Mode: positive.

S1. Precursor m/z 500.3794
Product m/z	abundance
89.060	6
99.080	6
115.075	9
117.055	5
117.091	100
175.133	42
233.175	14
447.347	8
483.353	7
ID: Likely PPG (8), CC(O)COC(C)COC(C)COC(C)COC(C)COC(C)COC(C)COC(C)CO (C24H50O9, [M+NH4]+). Likely class: Organooxygen compounds. (p = 0.75). Elutes at 7.7 min.
Assigned peaks: m/z 89.060 C4H9O2+ (*COC(C)CO); m/z 99.080 C6H11O+; m/z 115.075 C6H11O2+; m/z 117.055 C5H9O3+; m/z 117.091 C6H13O2+; m/z 175.133 C9H19O3+; m/z 233.175 C12H25O4+; m/z 483.353 C24H51O9+ loss of NH3
Possible structures for C24H50O9 [M+NH4]+ (probability): PPG (8), CC(O)COC(C)COC(C)COC(C)COC(C)COC(C)COC(C)COC(C)CO 0.75; OCCCOCCCOCCCOCCCOCCCOCCCOCCCOCCCO 0.05; CC(O)COC(C)COC(C)COC(C)COCC(C)OCC(C)OCC(C)OCC(C)O 0.04; none of these 0.16

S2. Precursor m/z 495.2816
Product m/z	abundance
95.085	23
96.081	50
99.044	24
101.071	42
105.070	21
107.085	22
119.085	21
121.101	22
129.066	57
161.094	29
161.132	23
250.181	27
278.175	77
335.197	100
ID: Candidate ion formulas, none certain: C24H39N4O7+ 0.11. Fragments with one fitting formula: 161.132 C12H17+, 129.066 C5H9N2O2+, 121.101 C9H13+, 119.085 C9H11+, 107.085 C8H11+, 105.070 C8H9+, 101.071 C4H9N2O+, 99.044 C5H7O2+, 96.081 C6H10N+, 95.085 C7H11+. Elutes at 7.7 min.

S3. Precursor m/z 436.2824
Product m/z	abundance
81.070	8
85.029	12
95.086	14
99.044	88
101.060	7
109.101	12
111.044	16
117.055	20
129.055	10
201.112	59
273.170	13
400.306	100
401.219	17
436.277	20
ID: Losses from the precursor: HCl to 400.306. Fragments with one fitting formula: 129.055 C6H9O3+, 117.055 C5H9O3+, 111.044 C6H7O2+, 109.101 C8H13+, 101.060 C5H9O2+, 99.044 C5H7O2+, 95.086 C7H11+, 85.029 C4H5O2+, 81.070 C6H9+. Elutes at 7.7 min.

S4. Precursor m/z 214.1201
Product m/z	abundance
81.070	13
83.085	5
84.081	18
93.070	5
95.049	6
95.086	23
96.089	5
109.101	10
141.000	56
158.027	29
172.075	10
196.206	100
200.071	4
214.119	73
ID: Fragments with one fitting formula: 109.101 C8H13+, 95.086 C7H11+, 95.049 C6H7O+, 84.081 C5H10N+, 81.070 C6H9+. Elutes at 7.8 min.

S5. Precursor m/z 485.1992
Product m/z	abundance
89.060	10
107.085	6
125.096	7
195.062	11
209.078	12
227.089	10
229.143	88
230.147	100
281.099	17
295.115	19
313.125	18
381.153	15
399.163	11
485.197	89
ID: Likely formula C21H34O11 ([M+Na]+, ion C21H34NaO11+). Likely class: Carboxylic acids and derivatives. (p = 0.99). Elutes at 7.8 min.
Assigned peaks: m/z 89.060 C4H9O2+; m/z 107.085 C8H11+; m/z 125.096 C8H13O+; m/z 195.062 C8H12NaO4+; m/z 209.078 C9H14NaO4+; m/z 227.089 C9H16NaO5+; m/z 229.143 C12H21O4+; m/z 281.099 C12H18NaO6+; m/z 295.115 C13H20NaO6+ loss of C8H14O5; m/z 313.125 C13H22NaO7+ loss of C8H12O4; m/z 381.153 C17H26NaO8+ loss of C4H8O3; m/z 399.163 C17H28NaO9+ loss of C4H6O2; m/z 485.197 C21H34NaO11+ (precursor)

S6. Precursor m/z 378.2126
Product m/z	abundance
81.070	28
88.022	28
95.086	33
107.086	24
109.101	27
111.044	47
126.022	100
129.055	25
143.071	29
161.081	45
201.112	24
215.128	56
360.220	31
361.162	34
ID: Likely formula C17H28O8 ([M+NH4]+, ion C17H32NO8+). This scan alone may not settle the call. (p = 0.91). Elutes at 8.0 min.
Assigned peaks: m/z 81.070 C6H9+; m/z 95.086 C7H11+; m/z 107.086 C8H11+; m/z 109.101 C8H13+; m/z 111.044 C6H7O2+; m/z 129.055 C6H9O3+; m/z 143.071 C7H11O3+; m/z 161.081 C7H13O4+; m/z 201.112 C10H17O4+ loss of C7H15NO4; m/z 215.128 C11H19O4+ loss of C6H13NO4

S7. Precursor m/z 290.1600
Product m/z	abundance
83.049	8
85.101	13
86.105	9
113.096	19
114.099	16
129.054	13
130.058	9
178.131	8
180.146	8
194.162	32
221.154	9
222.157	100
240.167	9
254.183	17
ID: The ion is C13H24NO6+. This scan alone may not settle the call. Some main peaks are unassigned, so the spectrum may be mixed. Elutes at 8.0 min.

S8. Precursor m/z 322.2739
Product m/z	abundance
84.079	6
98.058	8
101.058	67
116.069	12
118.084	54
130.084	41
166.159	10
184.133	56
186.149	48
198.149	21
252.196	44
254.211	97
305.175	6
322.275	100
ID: Best ion formula, uncertain: C20H36NO2+. This scan alone may not settle the call. (p = 0.83). Elutes at 8.0 min.
Assigned peaks: m/z 166.159 C11H20N+ loss of C9H16O2; m/z 184.133 C10H18NO2+ loss of C10H18; m/z 186.149 C10H20NO2+ loss of C10H16; m/z 198.149 C11H20NO2+ loss of C9H16; m/z 252.196 C15H26NO2+ loss of C5H10; m/z 254.211 C15H28NO2+ loss of C5H8; m/z 322.275 C20H36NO2+ (precursor)

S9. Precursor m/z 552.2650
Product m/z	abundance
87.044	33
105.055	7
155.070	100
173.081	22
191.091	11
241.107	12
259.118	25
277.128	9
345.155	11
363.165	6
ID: Likely CC(O)CC(=O)OC(C)CC(=O)OC(C)CC(=O)OC(C)CC(=O)OC(C)CC(=O)OC(C)CC(=O)O (C24H38O13, [M+NH4]+). Likely class: Carboxylic acids and derivatives. (p = 0.76). Elutes at 8.1 min.
Assigned peaks: m/z 87.044 C4H7O2+; m/z 105.055 C4H9O3+; m/z 155.070 C8H11O3+; m/z 173.081 C8H13O4+; m/z 191.091 C8H15O5+; m/z 241.107 C12H17O5+; m/z 259.118 C12H19O6+; m/z 277.128 C12H21O7+; m/z 345.155 C16H25O8+; m/z 363.165 C16H27O9+ loss of C8H15NO4
Possible structures for C24H38O13 [M+NH4]+ (probability): CC(O)CC(=O)OC(C)CC(=O)OC(C)CC(=O)OC(C)CC(=O)OC(C)CC(=O)OC(C)CC(=O)O 0.76; none of these 0.24

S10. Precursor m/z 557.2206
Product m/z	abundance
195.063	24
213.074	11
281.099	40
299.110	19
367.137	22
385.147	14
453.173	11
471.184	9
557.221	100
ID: Likely CC(O)CC(=O)OC(C)CC(=O)OC(C)CC(=O)OC(C)CC(=O)OC(C)CC(=O)OC(C)CC(=O)O (C24H38O13, [M+Na]+). Likely class: Carboxylic acids and derivatives. (p = 0.79). Elutes at 8.1 min.
Assigned peaks: m/z 195.063 C8H12NaO4+; m/z 213.074 C8H14NaO5+; m/z 281.099 C12H18NaO6+; m/z 299.110 C12H20NaO7+; m/z 367.137 C16H24NaO8+ loss of C8H14O5; m/z 385.147 C16H26NaO9+ loss of C8H12O4; m/z 453.173 C20H30NaO10+ loss of C4H8O3; m/z 471.184 C20H32NaO11+ loss of C4H6O2; m/z 557.221 C24H38NaO13+ (precursor)
Possible structures for C24H38O13 [M+Na]+ (probability): CC(O)CC(=O)OC(C)CC(=O)OC(C)CC(=O)OC(C)CC(=O)OC(C)CC(=O)OC(C)CC(=O)O 0.79; none of these 0.21

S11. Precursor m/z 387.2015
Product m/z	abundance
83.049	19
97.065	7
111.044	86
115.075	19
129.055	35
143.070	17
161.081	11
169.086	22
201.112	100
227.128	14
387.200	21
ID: Best ion formula, uncertain: C19H31O8+. (p = 0.85). Elutes at 8.1 min.
Assigned peaks: m/z 83.049 C5H7O+; m/z 97.065 C6H9O+; m/z 111.044 C6H7O2+; m/z 115.075 C6H11O2+; m/z 129.055 C6H9O3+; m/z 143.070 C7H11O3+; m/z 161.081 C7H13O4+; m/z 169.086 C9H13O3+; m/z 201.112 C10H17O4+ loss of C9H14O4; m/z 227.128 C12H19O4+ loss of C7H12O4; m/z 387.200 C19H31O8+ (precursor)

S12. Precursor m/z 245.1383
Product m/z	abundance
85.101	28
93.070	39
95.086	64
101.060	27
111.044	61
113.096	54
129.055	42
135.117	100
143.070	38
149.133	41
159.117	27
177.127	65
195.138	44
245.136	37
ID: Best ion formula, uncertain: C12H21O5+. (p = 0.90). Elutes at 8.1 min.
Assigned peaks: m/z 85.101 C6H13+ loss of C6H8O5; m/z 93.070 C7H9+ loss of C5H12O5; m/z 95.086 C7H11+ loss of C5H10O5; m/z 101.060 C5H9O2+ loss of C7H12O3; m/z 111.044 C6H7O2+ loss of C6H14O3; m/z 113.096 C7H13O+ loss of C5H8O4; m/z 129.055 C6H9O3+ loss of C6H12O2; m/z 135.117 C10H15+ loss of C2H6O5; m/z 143.070 C7H11O3+ loss of C5H10O2; m/z 149.133 C11H17+ loss of CH4O5; m/z 245.136 C12H21O5+ (precursor)

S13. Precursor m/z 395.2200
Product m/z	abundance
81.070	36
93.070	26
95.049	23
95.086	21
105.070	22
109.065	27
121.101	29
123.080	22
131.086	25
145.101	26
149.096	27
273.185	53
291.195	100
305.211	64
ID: Candidate ion formulas, none certain: C25H31O4+ 0.30. Fragments with one fitting formula: 149.096 C10H13O+, 145.101 C11H13+, 131.086 C10H11+, 123.080 C8H11O+, 121.101 C9H13+, 109.065 C7H9O+, 105.070 C8H9+, 95.086 C7H11+, 95.049 C6H7O+, 93.070 C7H9+, 81.070 C6H9+. Elutes at 8.1 min.

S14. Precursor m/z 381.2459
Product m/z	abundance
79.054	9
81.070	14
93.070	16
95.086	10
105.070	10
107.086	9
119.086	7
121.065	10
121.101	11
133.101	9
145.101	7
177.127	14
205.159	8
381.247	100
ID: Candidate ion formulas, none certain: C22H37O3S+ 0.48. Fragments with one fitting formula: 145.101 C11H13+, 133.101 C10H13+, 121.101 C9H13+, 121.065 C8H9O+, 119.086 C9H11+, 107.086 C8H11+, 105.070 C8H9+, 95.086 C7H11+, 93.070 C7H9+, 81.070 C6H9+, 79.054 C6H7+. Elutes at 8.2 min.

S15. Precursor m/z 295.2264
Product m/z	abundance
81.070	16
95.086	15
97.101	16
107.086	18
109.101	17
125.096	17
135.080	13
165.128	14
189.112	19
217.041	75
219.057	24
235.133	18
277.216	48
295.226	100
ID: The ion is C18H31O3+. (p = 1.00). Elutes at 8.2 min.
Assigned peaks: m/z 81.070 C6H9+; m/z 95.086 C7H11+; m/z 97.101 C7H13+ loss of C11H18O3; m/z 107.086 C8H11+ loss of C10H20O3; m/z 109.101 C8H13+ loss of C10H18O3; m/z 125.096 C8H13O+ loss of C10H18O2; m/z 135.080 C9H11O+ loss of C9H20O2; m/z 165.128 C11H17O+ loss of C7H14O2; m/z 277.216 C18H29O2+ loss of H2O; m/z 295.226 C18H31O3+ (precursor)

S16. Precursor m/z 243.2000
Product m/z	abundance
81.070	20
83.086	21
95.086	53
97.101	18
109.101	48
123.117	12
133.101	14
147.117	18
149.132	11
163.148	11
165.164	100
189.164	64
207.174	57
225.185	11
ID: Not annotated. Elutes at 8.3 min.

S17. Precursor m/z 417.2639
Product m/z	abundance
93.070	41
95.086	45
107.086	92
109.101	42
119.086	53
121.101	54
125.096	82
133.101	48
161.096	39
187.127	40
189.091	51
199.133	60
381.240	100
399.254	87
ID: The ion is C25H37O5+. (p = 1.00). Elutes at 8.3 min.
Assigned peaks: m/z 93.070 C7H9+; m/z 95.086 C7H11+; m/z 107.086 C8H11+; m/z 109.101 C8H13+; m/z 119.086 C9H11+; m/z 121.101 C9H13+; m/z 125.096 C8H13O+; m/z 133.101 C10H13+; m/z 161.096 C11H13O+; m/z 189.091 C12H13O2+; m/z 199.133 C11H19O3+; m/z 399.254 C25H35O4+ loss of H2O

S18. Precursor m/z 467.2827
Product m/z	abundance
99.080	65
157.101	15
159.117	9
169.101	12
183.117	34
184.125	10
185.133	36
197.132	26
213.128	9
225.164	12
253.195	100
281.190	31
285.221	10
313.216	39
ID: Fragments with one fitting formula: 169.101 C13H13+, 159.117 C12H15+, 157.101 C12H13+, 99.080 C6H11O+. Elutes at 8.3 min.

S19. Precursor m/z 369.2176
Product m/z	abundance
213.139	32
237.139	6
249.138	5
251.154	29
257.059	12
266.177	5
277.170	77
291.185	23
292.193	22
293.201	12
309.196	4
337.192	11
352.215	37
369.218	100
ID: Likely formula C22H28N2O3 ([M+H]+, ion C22H29N2O3+). (p = 0.81). Elutes at 8.3 min.
Assigned peaks: m/z 213.139 C14H17N2+ loss of C8H12O3; m/z 237.139 C16H17N2+ loss of C6H12O3; m/z 249.138 C17H17N2+ loss of C5H12O3; m/z 251.154 C17H19N2+ loss of C5H10O3; m/z 277.170 C19H21N2+ loss of C3H8O3; m/z 291.185 C20H23N2+ loss of C2H6O3; m/z 292.193 C20H24N2+•; m/z 293.201 C20H25N2+ loss of C2H4O3; m/z 309.196 C20H25N2O+ loss of C2H4O2; m/z 337.192 C21H25N2O2+ loss of CH4O; m/z 352.215 C22H28N2O2+•; m/z 369.218 C22H29N2O3+ (precursor)
Possible structures for C22H28N2O3 [M+H]+ (probability): Zolunicant, COCCC1CC2CN3CCc4c([nH]c5ccccc45)C(C(=O)OC)(C2)C13 0.09; CCC12CCCN3CC(OC)C4(C(=C(C(=O)OC)C1)Nc1ccccc14)C32 0.07; none of these 0.84

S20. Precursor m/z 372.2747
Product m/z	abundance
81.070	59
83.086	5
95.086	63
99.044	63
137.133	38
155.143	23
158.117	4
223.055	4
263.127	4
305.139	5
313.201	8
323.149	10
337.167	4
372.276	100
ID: Best ion formula, uncertain: C20H38NO5+. (p = 0.84). Elutes at 8.3 min.
Assigned peaks: m/z 81.070 C6H9+; m/z 83.086 C6H11+; m/z 95.086 C7H11+; m/z 99.044 C5H7O2+; m/z 137.133 C10H17+; m/z 155.143 C10H19O+; m/z 158.117 C8H16NO2+; m/z 313.201 C17H29O5+ loss of C3H9N; m/z 372.276 C20H38NO5+ (precursor)

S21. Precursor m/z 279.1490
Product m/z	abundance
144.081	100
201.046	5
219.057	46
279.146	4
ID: Tentatively N-[2-(1H-indol-3-yl)ethyl]-2-phenylacetamide, O=C(Cc1ccccc1)NCCc1c[nH]c2ccccc12 (C18H18N2O, [M+H]+). (p = 0.65). Elutes at 8.3 min.
Assigned peaks: m/z 144.081 C10H10N+ loss of C8H9NO
Possible structures for C18H18N2O [M+H]+ (probability): N-[2-(1H-indol-3-yl)ethyl]-2-phenylacetamide, O=C(Cc1ccccc1)NCCc1c[nH]c2ccccc12 0.65; none of these 0.35

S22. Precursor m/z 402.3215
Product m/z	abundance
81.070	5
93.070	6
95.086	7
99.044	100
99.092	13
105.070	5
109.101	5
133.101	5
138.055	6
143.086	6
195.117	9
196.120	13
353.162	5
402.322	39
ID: The ion is C22H44NO5+. This scan alone may not settle the call. (p = 0.94). Elutes at 8.4 min.
Assigned peaks: m/z 81.070 C6H9+; m/z 93.070 C7H9+; m/z 95.086 C7H11+; m/z 99.044 C5H7O2+; m/z 105.070 C8H9+; m/z 109.101 C8H13+; m/z 133.101 C10H13+; m/z 138.055 C7H8NO2+; m/z 143.086 C11H11+; m/z 195.117 C15H15+; m/z 402.322 C22H44NO5+ (precursor)

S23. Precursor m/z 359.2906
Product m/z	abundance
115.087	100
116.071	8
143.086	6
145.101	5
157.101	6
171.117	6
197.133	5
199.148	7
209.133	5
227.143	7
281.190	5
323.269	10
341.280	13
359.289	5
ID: [M+H]+ of C19H38N2O4; probably 3-hydroxytetradecanoyl ornithine, CCCCCCCCCCCC(O)CC(=O)NC(CCCN)C(=O)O or a near isomer. (p = 0.78). Elutes at 8.4 min.
Assigned peaks: m/z 115.087 C5H11N2O+; m/z 116.071 C5H10NO2+; m/z 143.086 C11H11+; m/z 145.101 C11H13+; m/z 157.101 C12H13+; m/z 171.117 C13H15+ loss of C6H24N2O4; m/z 197.133 C15H17+ loss of C4H22N2O4; m/z 323.269 C19H35N2O2+ loss of 2 H2O; m/z 341.280 C19H37N2O3+ loss of H2O; m/z 359.289 C19H39N2O4+ (precursor)
Possible structures for C19H38N2O4 [M+H]+ (probability): 3-hydroxytetradecanoyl ornithine, CCCCCCCCCCCC(O)CC(=O)NC(CCCN)C(=O)O 0.27; none of these 0.73

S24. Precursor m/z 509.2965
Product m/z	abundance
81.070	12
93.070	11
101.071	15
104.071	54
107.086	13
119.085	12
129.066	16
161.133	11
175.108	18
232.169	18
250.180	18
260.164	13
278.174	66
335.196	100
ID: Candidate ion formulas, none certain: C25H41N4O7+ 0.22. Fragments with one fitting formula: 161.133 C12H17+, 129.066 C5H9N2O2+, 119.085 C9H11+, 107.086 C8H11+, 104.071 C4H10NO2+, 101.071 C4H9N2O+, 93.070 C7H9+, 81.070 C6H9+. Elutes at 8.4 min.

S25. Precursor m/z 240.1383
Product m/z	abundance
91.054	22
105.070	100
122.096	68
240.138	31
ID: Likely 2-phenyl-N-(2-phenylethyl)acetamide, O=C(Cc1ccccc1)NCCc1ccccc1 (C16H17NO, [M+H]+). Likely class: Benzene and substituted derivatives. (p = 0.72). Elutes at 8.4 min.
Assigned peaks: m/z 91.054 C7H7+ benzyl/tropylium; m/z 105.070 C8H9+ (*CCc1ccccc1); m/z 122.096 C8H12N+ (*NCCc1ccccc1); m/z 240.138 C16H18NO+ (precursor)
Possible structures for C16H17NO [M+H]+ (probability): 2-phenyl-N-(2-phenylethyl)acetamide, O=C(Cc1ccccc1)NCCc1ccccc1 0.72; none of these 0.28

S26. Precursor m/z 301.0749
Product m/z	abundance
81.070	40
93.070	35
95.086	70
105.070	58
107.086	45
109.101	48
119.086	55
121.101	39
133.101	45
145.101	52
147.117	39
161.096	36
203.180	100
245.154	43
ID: Best ion formula, uncertain: C18H15NaOP+. This ion alone may not settle the call. Elutes at 8.4 min.

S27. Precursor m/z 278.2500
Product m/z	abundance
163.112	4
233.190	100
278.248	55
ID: Best ion formula, uncertain: C18H32NO+. (p = 0.77). Elutes at 8.4 min.
Assigned peaks: m/z 163.112 C11H15O+ loss of C7H17N; m/z 233.190 C16H25O+ loss of C2H7N; m/z 278.248 C18H32NO+ (precursor)

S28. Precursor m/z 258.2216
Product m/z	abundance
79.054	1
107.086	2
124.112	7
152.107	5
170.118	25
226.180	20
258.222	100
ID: Fragments with one fitting formula: 124.112 C8H14N+, 107.086 C8H11+. Elutes at 8.5 min.

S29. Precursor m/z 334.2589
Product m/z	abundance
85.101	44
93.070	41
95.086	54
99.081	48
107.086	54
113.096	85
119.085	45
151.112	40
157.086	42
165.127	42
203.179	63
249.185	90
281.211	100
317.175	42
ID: Likely formula C17H32O5 ([M+NH4]+, ion C17H36NO5+). (p = 0.89). Elutes at 8.5 min.
Assigned peaks: m/z 85.101 C6H13+; m/z 93.070 C7H9+; m/z 95.086 C7H11+; m/z 99.081 C6H11O+; m/z 107.086 C8H11+; m/z 113.096 C7H13O+; m/z 119.085 C9H11+; m/z 151.112 C10H15O+ loss of C7H21NO4; m/z 157.086 C8H13O3+ loss of C9H23NO2; m/z 165.127 C11H17O+ loss of C6H19NO4; m/z 203.179 C15H23+ loss of C2H13NO5; m/z 249.185 C16H25O2+ loss of CH11NO3; m/z 281.211 C17H29O3+ loss of 2 H2O + NH3

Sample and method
Source given for the study: environmental samples
Instrument: Q Exactive
Study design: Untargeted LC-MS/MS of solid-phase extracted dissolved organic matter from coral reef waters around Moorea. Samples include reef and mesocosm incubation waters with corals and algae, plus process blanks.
Setting: coral reef, Moorea
Extract: solid-phase extraction (PPL)
Material: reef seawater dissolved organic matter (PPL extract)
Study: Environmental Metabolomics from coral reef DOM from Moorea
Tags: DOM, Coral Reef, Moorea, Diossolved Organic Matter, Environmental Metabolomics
